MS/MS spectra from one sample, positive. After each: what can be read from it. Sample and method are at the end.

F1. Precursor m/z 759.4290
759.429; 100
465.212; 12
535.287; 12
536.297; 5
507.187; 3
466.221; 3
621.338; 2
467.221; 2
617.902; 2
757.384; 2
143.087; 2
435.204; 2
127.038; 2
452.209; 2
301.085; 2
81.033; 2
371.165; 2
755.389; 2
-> Low-mass fragments fit 81.033 C5H5O+. No confident formula. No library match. tR 461 s.

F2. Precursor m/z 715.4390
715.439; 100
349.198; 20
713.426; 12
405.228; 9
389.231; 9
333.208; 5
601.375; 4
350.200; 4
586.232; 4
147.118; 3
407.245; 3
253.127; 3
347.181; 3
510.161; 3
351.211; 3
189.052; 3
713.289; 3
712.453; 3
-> Tentative composition C39H64NaO10+. tR 467 s.
Peak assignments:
  m/z 715.439 C39H64NaO10+ precursor
  m/z 601.375 C35H53O8+
  m/z 405.228 C23H33O6+
  m/z 351.211 C27H27+
  m/z 349.198 C18H30NaO5+
  m/z 347.181 C27H23+
  m/z 253.127 C10H21O7+
  m/z 189.052 C9H10NaO3+

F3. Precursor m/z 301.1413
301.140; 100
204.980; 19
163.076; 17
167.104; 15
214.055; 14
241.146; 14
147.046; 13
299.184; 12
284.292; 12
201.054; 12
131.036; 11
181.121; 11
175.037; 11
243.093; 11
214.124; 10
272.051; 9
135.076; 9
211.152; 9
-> Tentative composition C16H22NaO4+. tR 460 s.

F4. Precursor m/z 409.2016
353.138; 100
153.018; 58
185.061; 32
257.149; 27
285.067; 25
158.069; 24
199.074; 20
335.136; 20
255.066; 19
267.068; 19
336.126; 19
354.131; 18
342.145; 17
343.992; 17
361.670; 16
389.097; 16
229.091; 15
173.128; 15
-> Mass differences fit C4H8 to 353.138. Low-mass fragments fit 173.128 C8H17N2O2+. No confident formula. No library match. tR 461 s.

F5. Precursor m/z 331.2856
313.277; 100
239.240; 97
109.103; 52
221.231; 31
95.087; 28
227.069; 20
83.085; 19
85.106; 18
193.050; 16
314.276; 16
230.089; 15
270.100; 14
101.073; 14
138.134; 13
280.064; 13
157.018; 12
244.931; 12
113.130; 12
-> Tentative composition C19H39O4+. Some main peaks are unassigned, so the spectrum may be mixed. tR 457 s.

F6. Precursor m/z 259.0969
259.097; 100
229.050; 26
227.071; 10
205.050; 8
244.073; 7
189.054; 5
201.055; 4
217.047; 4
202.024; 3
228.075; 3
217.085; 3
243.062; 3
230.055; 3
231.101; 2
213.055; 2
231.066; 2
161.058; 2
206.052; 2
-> C15H15O4+; most likely C15H14O4 as [M+H]+. No structure assigned. tR 465 s.
Candidates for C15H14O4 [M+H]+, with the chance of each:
  Xanthoxyletin, COc1c2c(cc3oc(=O)ccc13)OC(C)(C)C=C2 (0.24)
  5-Methoxyseselin, COc1cc2c(c3oc(=O)ccc13)C=CC(C)(C)O2 (0.07)
  something else (0.69)
Peak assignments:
  m/z 259.097 C15H15O4+ precursor
  m/z 244.073 C14H12O4+•
  m/z 231.101 C14H15O3+
  m/z 231.066 C13H11O4+
  m/z 229.050 C13H9O4+
  m/z 217.085 C13H13O3+
  m/z 213.055 C13H9O3+
  m/z 205.050 C11H9O4+
  m/z 201.055 C12H9O3+
  m/z 189.054 C11H9O3+

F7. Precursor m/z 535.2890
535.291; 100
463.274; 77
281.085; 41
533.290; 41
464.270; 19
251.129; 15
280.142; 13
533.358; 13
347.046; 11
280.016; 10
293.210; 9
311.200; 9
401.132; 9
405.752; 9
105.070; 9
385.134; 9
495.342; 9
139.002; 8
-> Low-mass fragments fit 105.070 C8H9+. No confident formula. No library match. tR 468 s.

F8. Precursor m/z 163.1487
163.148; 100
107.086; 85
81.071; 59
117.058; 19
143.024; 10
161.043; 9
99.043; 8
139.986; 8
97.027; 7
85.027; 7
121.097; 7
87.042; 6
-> Ion formula C12H19+; adduct and structure open. A better scan would help confirm this. tR 470 s.
Peak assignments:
  m/z 163.148 C12H19+ precursor
  m/z 107.086 C8H11+
  m/z 81.071 C6H9+

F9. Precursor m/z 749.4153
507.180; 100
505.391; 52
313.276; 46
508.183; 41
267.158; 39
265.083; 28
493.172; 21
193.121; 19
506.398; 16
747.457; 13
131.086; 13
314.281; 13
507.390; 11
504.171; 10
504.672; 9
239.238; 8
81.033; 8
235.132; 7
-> Low-mass fragments fit 131.086 C10H11+. No confident formula. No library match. tR 466 s.

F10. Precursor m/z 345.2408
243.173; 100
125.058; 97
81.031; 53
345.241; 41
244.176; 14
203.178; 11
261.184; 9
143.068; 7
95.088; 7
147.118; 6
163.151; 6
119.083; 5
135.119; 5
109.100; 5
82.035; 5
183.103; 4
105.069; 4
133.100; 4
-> Tentative composition C20H34NaO3+. A better scan would help confirm this. tR 471 s.
Peak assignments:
  m/z 345.241 C20H34NaO3+ precursor
  m/z 261.184 C17H25O2+
  m/z 243.173 C15H24NaO+
  m/z 143.068 C5H12NaO3+
  m/z 125.058 C5H10NaO2+
  m/z 109.100 C8H13+
  m/z 81.031 C3H6NaO+

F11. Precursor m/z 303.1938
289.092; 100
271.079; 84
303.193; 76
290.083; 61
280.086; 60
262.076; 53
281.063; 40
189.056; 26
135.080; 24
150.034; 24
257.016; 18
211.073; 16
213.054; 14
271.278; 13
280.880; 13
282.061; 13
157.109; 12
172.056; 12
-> Tentative composition C17H28NaO3+. A better scan would help confirm this. Some main peaks are unassigned, so the spectrum may be mixed. tR 466 s.

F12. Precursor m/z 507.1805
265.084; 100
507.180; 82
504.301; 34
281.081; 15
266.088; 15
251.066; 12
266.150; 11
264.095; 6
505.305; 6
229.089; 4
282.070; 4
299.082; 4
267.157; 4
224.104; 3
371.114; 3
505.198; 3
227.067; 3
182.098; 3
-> Tentative composition C30H28NaO6+. A better scan would help confirm this. tR 460 s.
Peak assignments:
  m/z 507.180 C30H28NaO6+ precursor
  m/z 281.081 C17H13O4+
  m/z 265.084 C15H14NaO3+

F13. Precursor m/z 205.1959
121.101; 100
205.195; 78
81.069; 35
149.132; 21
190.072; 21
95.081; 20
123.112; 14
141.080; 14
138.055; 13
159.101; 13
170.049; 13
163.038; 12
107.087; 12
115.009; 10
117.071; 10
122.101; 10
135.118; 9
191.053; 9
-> Ion formula C15H25+; adduct and structure open. tR 455 s.

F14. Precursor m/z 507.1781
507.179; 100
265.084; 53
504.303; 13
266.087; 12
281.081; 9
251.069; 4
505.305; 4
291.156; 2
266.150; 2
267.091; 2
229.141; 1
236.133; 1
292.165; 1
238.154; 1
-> Tentative composition C30H28NaO6+. tR 461 s.
Peak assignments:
  m/z 507.179 C30H28NaO6+ precursor
  m/z 281.081 C17H13O4+
  m/z 265.084 C15H14NaO3+
  m/z 251.069 C16H11O3+

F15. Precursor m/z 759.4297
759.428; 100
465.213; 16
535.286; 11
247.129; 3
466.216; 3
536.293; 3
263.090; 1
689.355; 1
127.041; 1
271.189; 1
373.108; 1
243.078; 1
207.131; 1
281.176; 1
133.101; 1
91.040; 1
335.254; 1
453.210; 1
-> Tentative composition C40H64NaO12+. tR 461 s.
Peak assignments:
  m/z 759.428 C40H64NaO12+ precursor
  m/z 535.286 C27H44NaO9+
  m/z 465.213 C24H33O9+
  m/z 373.108 C23H17O5+
  m/z 281.176 C16H25O4+
  m/z 271.189 C13H28NaO4+
  m/z 263.090 C12H16NaO5+
  m/z 133.101 C10H13+

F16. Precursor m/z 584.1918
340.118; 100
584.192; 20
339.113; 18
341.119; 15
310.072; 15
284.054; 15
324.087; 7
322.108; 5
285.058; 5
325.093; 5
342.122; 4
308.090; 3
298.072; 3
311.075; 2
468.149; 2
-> [M+H]+ of C33H29NO9; a weak lead is Cn1c2c(OC3c4c(ccc5ccc(=O)oc45)OC(C)(C)C3O)c(O)ccc2c(=O)c2c(O)cc3c(c21)C=CC(C)(C)O3 or something close to it. Class: Quinolines and derivatives. tR 460 s.
Candidates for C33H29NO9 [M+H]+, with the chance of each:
  Cn1c2c(OC3c4c(ccc5ccc(=O)oc45)OC(C)(C)C3O)c(O)ccc2c(=O)c2c(O)cc3c(c21)C=CC(C)(C)O3 (0.41)
  something else (0.59)
Peak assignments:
  m/z 584.192 C33H30NO9+ precursor
  m/z 340.118 C19H18NO5+
  m/z 325.093 C15H17O8+
  m/z 324.087 C18H14NO5+
  m/z 322.108 C19H16NO4+
  m/z 310.072 C17H12NO5+
  m/z 284.054 C15H10NO5+

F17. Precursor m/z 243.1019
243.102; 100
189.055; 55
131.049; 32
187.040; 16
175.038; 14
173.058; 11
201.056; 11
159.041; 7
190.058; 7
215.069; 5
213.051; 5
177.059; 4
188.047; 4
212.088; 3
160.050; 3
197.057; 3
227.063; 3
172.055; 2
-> Ion formula C15H15O3+; adduct and structure open. A better scan would help confirm this. tR 458 s.
Candidates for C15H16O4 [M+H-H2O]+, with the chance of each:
  Auraptenol, C=C(C)C(O)Cc1c(OC)ccc2ccc(=O)oc12 (0.18)
  something else (0.82)
Peak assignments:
  m/z 243.102 C15H15O3+ precursor
  m/z 189.055 C11H9O3+
  m/z 131.049 C9H7O+

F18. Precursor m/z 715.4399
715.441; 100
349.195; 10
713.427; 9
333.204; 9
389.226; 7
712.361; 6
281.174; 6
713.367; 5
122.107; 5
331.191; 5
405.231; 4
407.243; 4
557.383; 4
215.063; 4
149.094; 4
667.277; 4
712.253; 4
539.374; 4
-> Tentative composition C39H64NaO10+. tR 463 s.

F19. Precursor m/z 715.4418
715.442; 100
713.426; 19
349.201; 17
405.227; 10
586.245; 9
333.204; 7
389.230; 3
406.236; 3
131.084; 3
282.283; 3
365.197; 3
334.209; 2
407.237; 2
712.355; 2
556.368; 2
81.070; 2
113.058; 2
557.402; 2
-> Tentative composition C39H64NaO10+. A better scan would help confirm this. tR 468 s.
Peak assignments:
  m/z 715.442 C39H64NaO10+ precursor
  m/z 557.402 C29H58NaO8+
  m/z 406.236 C23H34O6+•
  m/z 405.227 C23H33O6+
  m/z 389.230 C21H34NaO5+
  m/z 365.197 C20H29O6+
  m/z 349.201 C20H29O5+
  m/z 333.204 C18H30NaO4+
  m/z 113.058 C4H10NaO2+
  m/z 81.070 C6H9+

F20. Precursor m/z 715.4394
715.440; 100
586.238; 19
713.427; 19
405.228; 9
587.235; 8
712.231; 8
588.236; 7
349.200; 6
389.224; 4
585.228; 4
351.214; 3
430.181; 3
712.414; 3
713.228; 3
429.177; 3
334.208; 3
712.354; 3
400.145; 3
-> Tentative composition C39H64NaO10+. A better scan would help confirm this. tR 469 s.

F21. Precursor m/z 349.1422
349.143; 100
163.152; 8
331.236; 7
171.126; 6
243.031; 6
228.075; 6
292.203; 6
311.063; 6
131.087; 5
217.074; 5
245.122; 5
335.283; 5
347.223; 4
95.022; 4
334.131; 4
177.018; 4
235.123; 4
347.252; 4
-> Tentative composition C20H22NaO4+. A better scan would help confirm this. tR 468 s.

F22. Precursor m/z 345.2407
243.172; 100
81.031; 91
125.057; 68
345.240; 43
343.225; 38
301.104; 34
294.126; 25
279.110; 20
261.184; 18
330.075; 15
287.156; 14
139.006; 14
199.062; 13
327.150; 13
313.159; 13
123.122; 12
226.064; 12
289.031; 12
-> Tentative composition C20H34NaO3+. tR 469 s.

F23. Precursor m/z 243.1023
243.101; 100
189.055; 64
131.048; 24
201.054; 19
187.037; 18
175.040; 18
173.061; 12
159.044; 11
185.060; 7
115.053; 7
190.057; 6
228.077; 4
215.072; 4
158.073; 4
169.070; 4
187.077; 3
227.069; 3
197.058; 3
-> Ion formula C15H15O3+; adduct and structure open. A better scan would help confirm this. tR 457 s.
Candidates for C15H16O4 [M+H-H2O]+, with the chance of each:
  Auraptenol, C=C(C)C(O)Cc1c(OC)ccc2ccc(=O)oc12 (0.19)
  Micromarin F, COc1ccc2ccc(=O)oc2c1CC=C(C)CO (0.06)
  something else (0.75)
Peak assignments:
  m/z 243.101 C15H15O3+ precursor
  m/z 201.054 C12H9O3+
  m/z 189.055 C11H9O3+
  m/z 185.060 C12H9O2+
  m/z 175.040 C10H7O3+
  m/z 159.044 C10H7O2+

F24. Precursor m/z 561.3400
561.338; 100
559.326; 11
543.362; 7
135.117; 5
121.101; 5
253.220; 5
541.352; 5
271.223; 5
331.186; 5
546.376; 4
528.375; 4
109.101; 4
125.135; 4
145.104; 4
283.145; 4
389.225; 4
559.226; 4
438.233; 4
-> Tentative composition C30H50NaO8+. A better scan would help confirm this. tR 454 s.

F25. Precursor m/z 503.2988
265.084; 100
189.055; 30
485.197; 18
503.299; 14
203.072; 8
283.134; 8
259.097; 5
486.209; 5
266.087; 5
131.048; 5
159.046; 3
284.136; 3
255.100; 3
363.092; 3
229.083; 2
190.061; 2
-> Tentative composition C27H44NaO7+. tR 463 s.
Peak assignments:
  m/z 503.299 C27H44NaO7+ precursor
  m/z 259.097 C15H15O4+
  m/z 189.055 C11H9O3+

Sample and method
Source: Citrus sinensis
Instrument: maXis 4G
Study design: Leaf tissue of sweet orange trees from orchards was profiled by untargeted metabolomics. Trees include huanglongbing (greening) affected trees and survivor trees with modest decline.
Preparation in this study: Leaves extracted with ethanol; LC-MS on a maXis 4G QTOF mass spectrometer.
Extract: ethanol
Method: maXis 4G LC-MS
Material: leaf
Study: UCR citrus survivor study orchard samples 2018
